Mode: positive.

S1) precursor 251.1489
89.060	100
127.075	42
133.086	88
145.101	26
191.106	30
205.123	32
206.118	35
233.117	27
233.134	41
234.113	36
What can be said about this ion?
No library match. Ranked ion formulas (unconfirmed): C11H23O6+ (44% of fragment height). Low-mass fragments fit 133.086 C6H13O3+, 89.060 C4H9O2+. Possible markers: 133.086 (polyethylene glycol unit), 89.060 (polyethylene glycol unit). Eluted at 227 s.

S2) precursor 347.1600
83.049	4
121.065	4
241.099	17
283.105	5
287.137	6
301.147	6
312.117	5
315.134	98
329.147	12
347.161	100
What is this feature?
Ion C18H23N2O5+, likely [M+H]+ of C18H22N2O5; structure open. Eluted at 228 s.
Peaks: 347.161 = C18H23N2O5+ precursor; 315.134 = C17H19N2O4+ loss of CH4O; 121.065 = C8H9O+; 83.049 = C5H7O+

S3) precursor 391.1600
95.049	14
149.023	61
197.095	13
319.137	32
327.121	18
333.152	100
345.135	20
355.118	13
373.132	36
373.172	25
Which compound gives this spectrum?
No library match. No confident formula. Low-mass fragments fit 95.049 C6H7O+. Eluted at 227 s.

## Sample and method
Source given for the study: environmental samples
Mass spectrometer: Q Exactive
Extract: solid-phase extraction (PPL)
Setting: coral reef, Moorea
Material: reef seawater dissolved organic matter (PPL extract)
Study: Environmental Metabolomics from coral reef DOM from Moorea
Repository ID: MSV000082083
